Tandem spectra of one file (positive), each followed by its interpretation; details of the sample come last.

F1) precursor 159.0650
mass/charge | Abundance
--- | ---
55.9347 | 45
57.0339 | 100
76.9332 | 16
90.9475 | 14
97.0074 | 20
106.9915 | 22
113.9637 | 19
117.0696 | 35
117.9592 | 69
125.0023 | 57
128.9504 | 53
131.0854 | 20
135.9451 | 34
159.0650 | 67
Best ion formula, uncertain: C7H11O4+. Retention time: 251 s.

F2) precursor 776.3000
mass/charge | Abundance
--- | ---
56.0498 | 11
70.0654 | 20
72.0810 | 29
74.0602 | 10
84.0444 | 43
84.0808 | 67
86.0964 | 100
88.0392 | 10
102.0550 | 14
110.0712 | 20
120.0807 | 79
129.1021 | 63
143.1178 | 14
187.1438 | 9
Small ions: 143.1178 C7H15N2O+, 129.1021 C6H13N2O+, 120.0807 C8H10N+, 110.0712 C5H8N3+, 102.0550 C4H8NO2+, 88.0392 C3H6NO2+, 86.0964 C5H12N+, 84.0808 C5H10N+, 84.0444 C4H6NO+, 74.0602 C3H8NO+, 72.0810 C4H10N+, 70.0654 C4H8N+, 56.0498 C3H6N+. Often a marker: 120.0807 (phenylalanine immonium), 110.0712 (histidine immonium), 86.0964 (leucine or isoleucine immonium); isomers are possible. No confident formula. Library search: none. Retention time: 253 s.

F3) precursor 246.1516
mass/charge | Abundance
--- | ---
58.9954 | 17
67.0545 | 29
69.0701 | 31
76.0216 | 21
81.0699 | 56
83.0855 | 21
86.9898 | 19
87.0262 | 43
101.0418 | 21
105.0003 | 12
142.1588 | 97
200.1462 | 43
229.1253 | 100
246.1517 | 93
[M+H]+ of C12H23NO2S, probably 2-octyl-1,3-thiazolidine-4-carboxylic acid, CCCCCCCCC1NC(C(=O)O)CS1. Likely class: Carboxylic acids and derivatives. Confidence 0.70. Retention time: 261 s.
Candidates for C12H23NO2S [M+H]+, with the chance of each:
2-octyl-1,3-thiazolidine-4-carboxylic acid, CCCCCCCCC1NC(C(=O)O)CS1: 0.70
other: 0.30
Annotated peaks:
246.1517 precursor
229.1253 C12H21O2S+ (loss of NH3)
200.1462 C11H22NS+ (loss of CH2O2)
142.1588 C9H20N+ (loss of C3H4O2S)
105.0003 C3H5O2S+ (loss of C9H19N)
101.0418 C5H9S+ (loss of C7H15NO2)
87.0262 C4H7S+ (loss of C8H17NO2)
86.9898 C3H3OS+ (loss of C9H21NO)
83.0855 C6H11+ (loss of C6H13NO2S)
81.0699 C6H9+ (loss of C6H15NO2S)
76.0216 C2H6NS+ (loss of C10H18O2)
69.0701 C5H9+ (loss of C7H15NO2S)
67.0545 C5H7+ (loss of C7H17NO2S)
58.9954 C2H3S+ (loss of C10H21NO2)

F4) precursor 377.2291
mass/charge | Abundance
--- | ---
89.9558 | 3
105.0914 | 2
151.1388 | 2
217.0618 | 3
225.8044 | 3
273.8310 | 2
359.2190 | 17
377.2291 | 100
Best ion formula, uncertain: C20H34NaO5+. Confidence 0.86. Retention time: 264 s.
Annotated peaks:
377.2291 precursor
359.2190 C20H32NaO4+ (loss of H2O)
105.0914 C5H13O2+

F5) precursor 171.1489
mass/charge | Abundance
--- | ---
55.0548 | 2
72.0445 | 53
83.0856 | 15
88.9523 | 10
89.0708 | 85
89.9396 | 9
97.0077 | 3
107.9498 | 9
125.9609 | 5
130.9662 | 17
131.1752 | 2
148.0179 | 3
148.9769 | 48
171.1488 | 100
[M+H]+ of C9H18N2O; best candidate, uncertain: 3-Cyclohexyl-1,1-dimethylurea, CN(C)C(=O)NC1CCCCC1. Confidence 0.59. Retention time: 266 s.
Candidates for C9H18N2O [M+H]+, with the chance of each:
3-Cyclohexyl-1,1-dimethylurea, CN(C)C(=O)NC1CCCCC1: 0.59
other: 0.41
Annotated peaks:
171.1488 precursor
89.0708 C3H9N2O+ (loss of C6H10)
83.0856 C6H11+ (loss of C3H8N2O)
72.0445 C3H6NO+ (loss of C6H13N)

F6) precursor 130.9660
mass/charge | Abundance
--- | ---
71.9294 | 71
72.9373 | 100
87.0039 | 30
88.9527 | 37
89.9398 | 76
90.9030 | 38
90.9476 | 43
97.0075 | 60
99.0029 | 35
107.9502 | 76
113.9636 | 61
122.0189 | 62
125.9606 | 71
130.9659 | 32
Likely iron adduct ion: FeC2H5NO2+. Confidence 0.97. Retention time: 266 s.

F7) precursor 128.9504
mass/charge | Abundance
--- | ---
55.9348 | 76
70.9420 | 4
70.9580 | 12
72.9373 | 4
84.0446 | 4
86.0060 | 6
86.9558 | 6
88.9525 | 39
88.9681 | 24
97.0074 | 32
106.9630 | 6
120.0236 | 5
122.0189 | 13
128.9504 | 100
Reads as inorganic or metal-containing ion. Confidence 0.80. Retention time: 266 s.

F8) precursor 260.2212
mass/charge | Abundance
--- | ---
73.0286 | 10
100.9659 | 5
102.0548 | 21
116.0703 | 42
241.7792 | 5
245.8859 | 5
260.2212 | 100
Likely formula C14H29NO3 ([M+H]+, ion C14H30NO3+). Confidence 0.87. Retention time: 268 s.
Annotated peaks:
260.2212 precursor
116.0703 C5H10NO2+ (loss of C9H20O)
102.0548 C4H8NO2+ (loss of C10H22O)
73.0286 C3H5O2+ (loss of C11H25NO)

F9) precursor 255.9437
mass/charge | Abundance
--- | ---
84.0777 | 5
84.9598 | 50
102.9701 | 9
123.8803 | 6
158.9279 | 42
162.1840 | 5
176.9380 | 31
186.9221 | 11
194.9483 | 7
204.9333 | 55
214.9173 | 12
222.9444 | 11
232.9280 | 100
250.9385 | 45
Reads as inorganic or metal-containing ion. Confidence 0.80. Retention time: 268 s.

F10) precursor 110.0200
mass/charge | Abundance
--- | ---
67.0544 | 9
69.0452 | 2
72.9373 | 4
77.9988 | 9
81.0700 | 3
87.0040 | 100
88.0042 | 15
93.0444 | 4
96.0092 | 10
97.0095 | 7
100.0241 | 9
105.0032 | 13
Likely magnesium adduct ion: MgC2H4N3O+. Confidence 0.91. Retention time: 269 s.

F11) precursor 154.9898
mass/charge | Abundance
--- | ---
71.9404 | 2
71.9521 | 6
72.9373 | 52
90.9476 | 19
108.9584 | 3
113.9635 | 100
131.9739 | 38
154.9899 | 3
Reads as inorganic or metal-containing ion. Confidence 0.80. Retention time: 270 s.

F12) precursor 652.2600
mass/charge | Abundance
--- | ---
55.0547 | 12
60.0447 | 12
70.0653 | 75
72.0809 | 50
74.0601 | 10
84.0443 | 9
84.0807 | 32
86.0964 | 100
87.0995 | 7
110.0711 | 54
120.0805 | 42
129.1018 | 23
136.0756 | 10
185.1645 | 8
Small ions: 136.0756 C8H10NO+, 129.1018 C6H13N2O+, 120.0805 C8H10N+, 110.0711 C5H8N3+, 86.0964 C5H12N+, 84.0807 C5H10N+, 84.0443 C4H6NO+, 74.0601 C3H8NO+, 72.0809 C4H10N+, 70.0653 C4H8N+, 60.0447 C2H6NO+, 55.0547 C4H7+. Often a marker: 120.0805 (phenylalanine immonium), 110.0711 (histidine immonium), 86.0964 (leucine or isoleucine immonium); isomers are possible. No confident formula. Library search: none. Retention time: 274 s.

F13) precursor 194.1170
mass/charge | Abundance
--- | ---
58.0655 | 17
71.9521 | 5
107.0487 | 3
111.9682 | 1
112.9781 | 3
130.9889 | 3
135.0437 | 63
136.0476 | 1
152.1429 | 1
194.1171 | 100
[M]+ of C11H16NO2; best candidate, uncertain: (4-carboxyphenyl)methyl-trimethylazanium, C[N+](C)(C)Cc1ccc(C(=O)O)cc1. Confidence 0.57. Retention time: 280 s.
Candidates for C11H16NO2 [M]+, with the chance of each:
(4-carboxyphenyl)methyl-trimethylazanium, C[N+](C)(C)Cc1ccc(C(=O)O)cc1: 0.57
(3-carboxyphenyl)methyl-trimethylazanium, C[N+](C)(C)Cc1cccc(C(=O)O)c1: 0.06
other: 0.37
Annotated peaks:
194.1171 precursor
135.0437 C8H7O2+ (loss of C3H9N)
107.0487 C7H7O+ (loss of C4H9NO)
58.0655 C3H8N+ (loss of C8H8O2)

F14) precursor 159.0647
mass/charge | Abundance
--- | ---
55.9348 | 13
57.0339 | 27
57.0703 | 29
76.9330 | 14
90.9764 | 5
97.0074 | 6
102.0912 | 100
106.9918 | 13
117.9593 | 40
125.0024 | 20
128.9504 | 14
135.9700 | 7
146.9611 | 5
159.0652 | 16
Best ion formula, uncertain: C7H11O4+. A better scan would help confirm this. Retention time: 281 s.

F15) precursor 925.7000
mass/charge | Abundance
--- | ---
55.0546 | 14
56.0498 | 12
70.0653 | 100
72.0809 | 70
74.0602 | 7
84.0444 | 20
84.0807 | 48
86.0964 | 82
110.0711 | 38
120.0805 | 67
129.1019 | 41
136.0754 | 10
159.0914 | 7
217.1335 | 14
Small ions: 159.0914 C10H11N2+, 136.0754 C8H10NO+, 129.1019 C6H13N2O+, 120.0805 C8H10N+, 110.0711 C5H8N3+, 86.0964 C5H12N+, 84.0807 C5H10N+, 84.0444 C4H6NO+, 74.0602 C3H8NO+, 72.0809 C4H10N+, 70.0653 C4H8N+, 56.0498 C3H6N+, 55.0546 C4H7+. Often a marker: 120.0805 (phenylalanine immonium), 110.0711 (histidine immonium), 86.0964 (leucine or isoleucine immonium); isomers are possible. No confident formula. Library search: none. Retention time: 283 s.

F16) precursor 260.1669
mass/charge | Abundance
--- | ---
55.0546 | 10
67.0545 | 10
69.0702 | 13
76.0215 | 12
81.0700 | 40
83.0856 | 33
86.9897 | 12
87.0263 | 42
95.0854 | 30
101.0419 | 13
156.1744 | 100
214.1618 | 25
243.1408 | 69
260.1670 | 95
[M+H]+ of C13H25NO2S; best candidate, uncertain: 2-nonyl-1,3-thiazolidine-4-carboxylic acid, CCCCCCCCCC1NC(C(=O)O)CS1. Likely class: Carboxylic acids and derivatives. Confidence 0.57. Retention time: 286 s.
Candidates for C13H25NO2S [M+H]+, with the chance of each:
2-nonyl-1,3-thiazolidine-4-carboxylic acid, CCCCCCCCCC1NC(C(=O)O)CS1: 0.57
other: 0.43
Annotated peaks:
260.1670 precursor
243.1408 C13H23O2S+ (loss of NH3)
214.1618 C12H24NS+ (loss of CH2O2)
156.1744 C10H22N+ (loss of C3H4O2S)
101.0419 C5H9S+ (loss of C8H17NO2)
95.0854 C7H11+ (loss of C6H15NO2S)
87.0263 C4H7S+ (loss of C9H19NO2)
86.9897 C3H3OS+ (loss of C10H23NO)
83.0856 C6H11+ (loss of C7H15NO2S)
81.0700 C6H9+ (loss of C7H17NO2S)
76.0215 C2H6NS+ (loss of C11H20O2)
69.0702 C5H9+ (loss of C8H17NO2S)
67.0545 C5H7+ (loss of C8H19NO2S)
55.0546 C4H7+

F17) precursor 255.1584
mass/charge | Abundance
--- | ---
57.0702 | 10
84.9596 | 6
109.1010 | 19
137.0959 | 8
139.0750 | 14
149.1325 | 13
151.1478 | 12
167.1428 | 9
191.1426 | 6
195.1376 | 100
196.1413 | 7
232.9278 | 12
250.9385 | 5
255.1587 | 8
Likely formula C14H22O4 ([M+H]+, ion C14H23O4+). Confidence 0.90. Retention time: 287 s.
Annotated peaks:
255.1587 precursor
195.1376 C12H19O2+ (loss of C2H4O2)
191.1426 C13H19O+ (loss of CH2O2 + H2O)
167.1428 C11H19O+ (loss of C3H4O3)
151.1478 C11H19+ (loss of C3H4O4)
149.1325 C11H17+ (loss of C3H6O4)
139.0750 C8H11O2+ (loss of C6H12O2)
137.0959 C9H13O+ (loss of C5H10O3)
109.1010 C8H13+ (loss of C6H10O4)
57.0702 C4H9+ (loss of C10H14O4)

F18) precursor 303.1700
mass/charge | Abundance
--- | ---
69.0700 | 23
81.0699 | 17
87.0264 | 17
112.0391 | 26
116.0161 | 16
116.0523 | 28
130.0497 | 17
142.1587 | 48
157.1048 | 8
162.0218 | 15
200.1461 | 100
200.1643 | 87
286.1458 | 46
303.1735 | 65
Best ion formula, uncertain: C14H27N2O3S+. Confidence 0.78. Retention time: 288 s.
Annotated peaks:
303.1735 precursor
286.1458 C14H24NO3S+ (loss of NH3)
200.1643 C11H22NO2+ (loss of C3H5NOS)
200.1461 C11H22NS+ (loss of C3H5NO3)
162.0218 C5H8NO3S+ (loss of C9H19N)
157.1048 C9H17S+ (loss of C5H10N2O3)
142.1587 C9H20N+ (loss of C5H7NO3S)
130.0497 C5H8NO3+ (loss of C9H19NS)
116.0523 C5H10NS+ (loss of C9H17NO3)
116.0161 C4H6NOS+ (loss of C10H21NO2)
112.0391 C5H6NO2+ (loss of C9H21NOS)
87.0264 C4H7S+
81.0699 C6H9+
69.0700 C5H9+

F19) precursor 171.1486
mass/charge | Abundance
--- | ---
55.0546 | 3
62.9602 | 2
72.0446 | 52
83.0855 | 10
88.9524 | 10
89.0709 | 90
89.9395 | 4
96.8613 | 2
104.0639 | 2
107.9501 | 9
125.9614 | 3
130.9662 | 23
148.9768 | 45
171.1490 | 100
[M+H]+ of C9H18N2O; best candidate, uncertain: 3-Cyclohexyl-1,1-dimethylurea, CN(C)C(=O)NC1CCCCC1. Confidence 0.59. Retention time: 296 s.
Candidates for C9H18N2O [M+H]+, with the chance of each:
3-Cyclohexyl-1,1-dimethylurea, CN(C)C(=O)NC1CCCCC1: 0.59
other: 0.41
Annotated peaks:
171.1490 precursor
89.0709 C3H9N2O+ (loss of C6H10)
83.0855 C6H11+ (loss of C3H8N2O)
72.0446 C3H6NO+ (loss of C6H13N)

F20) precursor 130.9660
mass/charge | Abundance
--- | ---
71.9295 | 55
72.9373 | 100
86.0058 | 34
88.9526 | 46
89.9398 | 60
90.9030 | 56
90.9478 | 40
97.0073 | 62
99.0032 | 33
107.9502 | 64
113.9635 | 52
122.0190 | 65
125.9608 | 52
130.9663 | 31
Likely iron adduct ion: FeC2H5NO2+. Confidence 0.97. Retention time: 298 s.

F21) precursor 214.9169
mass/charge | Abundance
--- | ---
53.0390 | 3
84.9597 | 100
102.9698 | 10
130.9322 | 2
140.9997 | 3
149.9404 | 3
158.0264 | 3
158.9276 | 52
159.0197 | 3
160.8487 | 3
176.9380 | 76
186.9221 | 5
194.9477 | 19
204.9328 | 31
Reads as inorganic or metal-containing ion. Confidence 0.80. Retention time: 299 s.

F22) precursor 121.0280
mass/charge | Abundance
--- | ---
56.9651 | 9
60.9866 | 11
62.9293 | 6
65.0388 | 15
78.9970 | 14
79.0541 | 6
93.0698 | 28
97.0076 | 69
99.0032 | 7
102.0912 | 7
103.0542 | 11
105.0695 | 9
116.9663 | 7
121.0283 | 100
Best ion formula, uncertain: C7H5O2+. Retention time: 299 s.

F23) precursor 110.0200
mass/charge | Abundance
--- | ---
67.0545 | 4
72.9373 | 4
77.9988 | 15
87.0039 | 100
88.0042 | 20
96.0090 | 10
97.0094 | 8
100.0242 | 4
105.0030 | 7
Likely magnesium adduct ion: MgC2H4N3O+. A better scan would help confirm this. Confidence 0.89. Retention time: 302 s.

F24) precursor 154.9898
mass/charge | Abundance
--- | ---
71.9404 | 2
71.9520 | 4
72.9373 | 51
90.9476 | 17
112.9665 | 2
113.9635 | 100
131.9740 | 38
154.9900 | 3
Reads as inorganic or metal-containing ion. Confidence 0.80. Retention time: 305 s.

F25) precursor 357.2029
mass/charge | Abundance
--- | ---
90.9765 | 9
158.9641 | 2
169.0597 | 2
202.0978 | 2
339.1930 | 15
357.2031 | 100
Best ion formula, uncertain: C20H30NaO4+. A better scan would help confirm this. Confidence 0.88. Retention time: 306 s.
Annotated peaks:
357.2031 precursor
339.1930 C20H28NaO3+ (loss of H2O)
202.0978 C13H14O2+•

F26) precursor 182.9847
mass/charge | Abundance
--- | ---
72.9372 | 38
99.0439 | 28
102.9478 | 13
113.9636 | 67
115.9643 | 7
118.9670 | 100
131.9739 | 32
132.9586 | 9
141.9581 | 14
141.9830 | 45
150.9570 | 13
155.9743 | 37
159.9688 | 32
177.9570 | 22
Reads as inorganic or metal-containing ion. Confidence 0.80. Retention time: 308 s.

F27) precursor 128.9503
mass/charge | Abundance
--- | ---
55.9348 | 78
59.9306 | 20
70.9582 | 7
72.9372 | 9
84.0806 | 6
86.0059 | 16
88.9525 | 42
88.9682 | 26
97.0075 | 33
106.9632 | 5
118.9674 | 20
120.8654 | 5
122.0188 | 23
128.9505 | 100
Reads as inorganic or metal-containing ion. Confidence 0.80. Retention time: 308 s.

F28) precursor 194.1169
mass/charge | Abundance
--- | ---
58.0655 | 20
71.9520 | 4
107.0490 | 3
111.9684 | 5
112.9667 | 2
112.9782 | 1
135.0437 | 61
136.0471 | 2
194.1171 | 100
[M]+ of C11H16NO2; best candidate, uncertain: (4-carboxyphenyl)methyl-trimethylazanium, C[N+](C)(C)Cc1ccc(C(=O)O)cc1. Confidence 0.58. Retention time: 311 s.
Candidates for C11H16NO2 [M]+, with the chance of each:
(4-carboxyphenyl)methyl-trimethylazanium, C[N+](C)(C)Cc1ccc(C(=O)O)cc1: 0.58
(3-carboxyphenyl)methyl-trimethylazanium, C[N+](C)(C)Cc1cccc(C(=O)O)c1: 0.06
other: 0.36
Annotated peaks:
194.1171 precursor
135.0437 C8H7O2+ (loss of C3H9N)
107.0490 C7H7O+ (loss of C4H9NO)
58.0655 C3H8N+ (loss of C8H8O2)

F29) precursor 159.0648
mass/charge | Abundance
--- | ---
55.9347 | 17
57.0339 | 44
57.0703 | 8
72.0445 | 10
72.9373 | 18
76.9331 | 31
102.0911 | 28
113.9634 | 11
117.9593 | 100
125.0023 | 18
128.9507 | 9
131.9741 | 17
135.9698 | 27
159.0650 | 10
Best ion formula, uncertain: C7H11O4+. A better scan would help confirm this. Some main peaks are unassigned, so the spectrum may be mixed. Retention time: 311 s.

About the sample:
Source: Mus musculus
MS platform: Q Exactive
Preparation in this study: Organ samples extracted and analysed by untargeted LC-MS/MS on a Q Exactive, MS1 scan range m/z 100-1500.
Run details: sex: female; material: brain
Study: ABX 3D Mouse Plates 22-28
